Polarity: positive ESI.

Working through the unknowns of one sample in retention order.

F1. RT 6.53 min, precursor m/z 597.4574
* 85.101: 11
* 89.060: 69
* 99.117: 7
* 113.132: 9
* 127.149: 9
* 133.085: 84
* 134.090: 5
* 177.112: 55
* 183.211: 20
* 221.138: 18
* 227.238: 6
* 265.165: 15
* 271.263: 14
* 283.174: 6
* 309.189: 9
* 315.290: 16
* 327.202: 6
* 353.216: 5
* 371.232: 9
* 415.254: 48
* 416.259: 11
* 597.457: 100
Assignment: Ion C31H65O10+, likely [M+H]+ of C31H64O10; structure open.
Possible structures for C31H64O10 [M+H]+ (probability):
- 0.35 CCCCCCCCCCCCCOCCOCCOCCOCCOCCOCCOCCOCCOCCO
- 0.04 CCCCCCCCCCC(C)COCCOCCOCCOCCOCCOCCOCCOCCOCCO
- 0.04 CC(C)CCCCCCCCCCOCCOCCOCCOCCOCCOCCOCCOCCOCCO
- 0.03 CCCCCCCC(CCCCC)OCCOCCOCCOCCOCCOCCOCCOCCOCCO
- 0.54 something else

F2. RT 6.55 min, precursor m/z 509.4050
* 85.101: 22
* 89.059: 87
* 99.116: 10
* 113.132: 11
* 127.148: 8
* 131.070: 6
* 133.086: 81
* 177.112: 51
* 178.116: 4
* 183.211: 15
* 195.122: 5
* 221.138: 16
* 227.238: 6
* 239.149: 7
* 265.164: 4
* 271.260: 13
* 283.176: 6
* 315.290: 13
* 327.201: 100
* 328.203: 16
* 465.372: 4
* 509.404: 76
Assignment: Ion C27H57O8+, likely [M+H]+ of C27H56O8; structure open.
Possible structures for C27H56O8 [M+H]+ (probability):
- 0.27 CCCCCCCCCCCCCOCCOCCOCCOCCOCCOCCOCCO
- 0.11 CC(C)CCCCCCCCCCOCCOCCOCCOCCOCCOCCOCCO
- 0.62 something else

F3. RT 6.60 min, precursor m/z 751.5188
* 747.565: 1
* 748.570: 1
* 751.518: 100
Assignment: Best ion formula, uncertain: C37H76NaO13+. Another ion of the same compound would help confirm this.

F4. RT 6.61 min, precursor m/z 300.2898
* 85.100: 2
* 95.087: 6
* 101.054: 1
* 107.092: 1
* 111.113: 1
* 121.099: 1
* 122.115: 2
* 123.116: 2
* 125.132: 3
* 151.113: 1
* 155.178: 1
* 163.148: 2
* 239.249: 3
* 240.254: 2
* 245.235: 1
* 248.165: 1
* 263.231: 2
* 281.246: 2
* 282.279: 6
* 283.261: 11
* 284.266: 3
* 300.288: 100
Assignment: Precursor loses H2O to 282.279. The ion is C18H38NO2+.

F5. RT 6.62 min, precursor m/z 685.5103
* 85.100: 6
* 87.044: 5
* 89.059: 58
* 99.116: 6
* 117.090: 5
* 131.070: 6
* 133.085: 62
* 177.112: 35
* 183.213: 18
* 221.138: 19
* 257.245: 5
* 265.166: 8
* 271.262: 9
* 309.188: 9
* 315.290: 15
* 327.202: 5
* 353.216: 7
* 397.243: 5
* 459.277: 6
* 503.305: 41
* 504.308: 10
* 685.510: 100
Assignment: [M+H]+ of C35H72O12; a weak lead is CCCCCCCCCCCCCOCCOCCOCCOCCOCCOCCOCCOCCOCCOCCOCCO or something close to it. Class: Organooxygen compounds.
Possible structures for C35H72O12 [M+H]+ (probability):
- 0.37 CCCCCCCCCCCCCOCCOCCOCCOCCOCCOCCOCCOCCOCCOCCOCCO
- 0.04 CC(C)CCCCCCCCCCOCCOCCOCCOCCOCCOCCOCCOCCOCCOCCOCCO
- 0.59 something else

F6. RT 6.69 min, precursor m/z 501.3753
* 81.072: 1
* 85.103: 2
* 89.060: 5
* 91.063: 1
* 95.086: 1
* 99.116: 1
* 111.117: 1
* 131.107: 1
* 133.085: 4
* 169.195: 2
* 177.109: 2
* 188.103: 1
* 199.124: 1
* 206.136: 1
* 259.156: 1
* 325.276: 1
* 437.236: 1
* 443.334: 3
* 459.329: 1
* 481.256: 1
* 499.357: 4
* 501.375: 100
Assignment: Precursor loses C3H6 to 459.329. Best ion formula, uncertain: C26H54NaO7+. This scan alone may not settle the call.

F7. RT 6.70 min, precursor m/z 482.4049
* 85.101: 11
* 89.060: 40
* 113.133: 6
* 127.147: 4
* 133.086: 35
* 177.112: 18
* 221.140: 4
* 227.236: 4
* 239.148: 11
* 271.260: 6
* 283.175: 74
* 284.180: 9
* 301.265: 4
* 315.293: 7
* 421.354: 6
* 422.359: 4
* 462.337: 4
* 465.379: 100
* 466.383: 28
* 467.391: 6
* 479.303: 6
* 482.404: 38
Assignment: Precursor loses NH3 to 465.379. Ion C25H56NO7+, likely [M+NH4]+ of C25H52O7; structure open.
Possible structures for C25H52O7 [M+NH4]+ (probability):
- 0.33 CCCCCCCCCCCCCOCCOCCOCCOCCOCCOCCO
- 0.15 CC(C)CCCCCCCCCCOCCOCCOCCOCCOCCOCCO
- 0.52 something else

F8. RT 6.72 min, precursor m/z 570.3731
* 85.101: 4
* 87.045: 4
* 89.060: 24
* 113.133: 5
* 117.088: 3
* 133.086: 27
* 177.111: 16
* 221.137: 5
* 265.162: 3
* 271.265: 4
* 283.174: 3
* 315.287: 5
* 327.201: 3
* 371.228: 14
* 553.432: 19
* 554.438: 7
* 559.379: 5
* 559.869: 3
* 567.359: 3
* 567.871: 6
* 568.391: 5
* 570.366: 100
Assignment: Low-mass fragments fit 133.086 C6H13O3+, 113.133 C8H17+, 89.060 C4H9O2+, 85.101 C6H13+. Often a marker: 133.086 (polyethylene glycol unit), 89.060 (polyethylene glycol unit); isomers are possible. No confident formula. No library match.

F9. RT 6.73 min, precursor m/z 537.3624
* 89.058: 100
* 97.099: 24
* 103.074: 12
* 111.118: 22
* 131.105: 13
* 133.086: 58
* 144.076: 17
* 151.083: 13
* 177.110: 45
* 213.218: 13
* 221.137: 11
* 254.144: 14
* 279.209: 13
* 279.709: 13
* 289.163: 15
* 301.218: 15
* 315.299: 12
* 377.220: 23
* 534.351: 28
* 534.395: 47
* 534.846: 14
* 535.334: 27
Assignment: Low-mass fragments fit 144.076 C5H10N3O2+, 133.086 C6H13O3+. Often a marker: 133.086 (polyethylene glycol unit); isomers are possible. No confident formula. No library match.

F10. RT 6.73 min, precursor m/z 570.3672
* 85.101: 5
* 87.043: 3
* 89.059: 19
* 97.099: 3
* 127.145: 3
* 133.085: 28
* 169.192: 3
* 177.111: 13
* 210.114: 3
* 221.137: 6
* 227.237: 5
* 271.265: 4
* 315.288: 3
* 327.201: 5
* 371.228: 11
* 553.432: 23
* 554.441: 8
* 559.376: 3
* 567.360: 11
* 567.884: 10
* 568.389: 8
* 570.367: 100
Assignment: Low-mass fragments fit 89.059 C4H9O2+, 85.101 C6H13+. Often a marker: 89.059 (polyethylene glycol unit); isomers are possible. No confident formula. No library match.

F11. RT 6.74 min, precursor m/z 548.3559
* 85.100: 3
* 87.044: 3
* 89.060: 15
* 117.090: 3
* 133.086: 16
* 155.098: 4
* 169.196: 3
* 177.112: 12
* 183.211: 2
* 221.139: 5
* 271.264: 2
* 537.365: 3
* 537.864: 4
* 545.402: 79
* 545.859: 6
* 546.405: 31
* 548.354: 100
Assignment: Low-mass fragments fit 133.086 C6H13O3+, 89.060 C4H9O2+. Often a marker: 133.086 (polyethylene glycol unit), 89.060 (polyethylene glycol unit); isomers are possible. No confident formula. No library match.

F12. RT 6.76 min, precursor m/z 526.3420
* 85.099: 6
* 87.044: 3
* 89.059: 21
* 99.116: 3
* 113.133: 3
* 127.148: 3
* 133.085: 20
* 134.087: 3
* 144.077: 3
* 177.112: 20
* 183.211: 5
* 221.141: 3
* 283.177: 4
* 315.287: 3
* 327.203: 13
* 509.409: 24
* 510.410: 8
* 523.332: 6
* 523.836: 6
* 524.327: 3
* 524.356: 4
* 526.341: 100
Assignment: Low-mass fragments fit 127.148 C9H19+, 113.133 C8H17+, 99.116 C7H15+, 87.044 C4H7O2+. No confident formula. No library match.

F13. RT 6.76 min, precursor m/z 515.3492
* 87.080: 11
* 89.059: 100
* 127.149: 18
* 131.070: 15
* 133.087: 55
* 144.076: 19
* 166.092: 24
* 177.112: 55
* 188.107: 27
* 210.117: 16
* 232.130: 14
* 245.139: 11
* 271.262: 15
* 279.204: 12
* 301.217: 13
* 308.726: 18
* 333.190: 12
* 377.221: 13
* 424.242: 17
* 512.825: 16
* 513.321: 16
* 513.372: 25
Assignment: Best ion formula, uncertain: C28H52O6P+. This scan alone may not settle the call.

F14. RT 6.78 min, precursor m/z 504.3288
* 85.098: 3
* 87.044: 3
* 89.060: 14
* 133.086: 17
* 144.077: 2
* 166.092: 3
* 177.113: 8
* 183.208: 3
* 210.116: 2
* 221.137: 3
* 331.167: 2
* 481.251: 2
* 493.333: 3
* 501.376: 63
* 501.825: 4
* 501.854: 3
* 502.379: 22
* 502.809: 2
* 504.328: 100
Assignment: Low-mass fragments fit 133.086 C6H13O3+, 89.060 C4H9O2+, 87.044 C4H7O2+. Often a marker: 133.086 (polyethylene glycol unit), 89.060 (polyethylene glycol unit); isomers are possible. No confident formula. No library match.

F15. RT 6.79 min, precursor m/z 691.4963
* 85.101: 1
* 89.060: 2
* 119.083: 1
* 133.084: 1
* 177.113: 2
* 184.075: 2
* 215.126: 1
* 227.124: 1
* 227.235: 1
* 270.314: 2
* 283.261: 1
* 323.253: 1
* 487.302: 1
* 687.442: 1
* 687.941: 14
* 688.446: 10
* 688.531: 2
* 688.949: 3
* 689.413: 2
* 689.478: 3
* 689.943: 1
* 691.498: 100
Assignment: Low-mass fragments fit 89.060 C4H9O2+, 85.101 C6H13+. Often a marker: 89.060 (polyethylene glycol unit); isomers are possible. No confident formula. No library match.
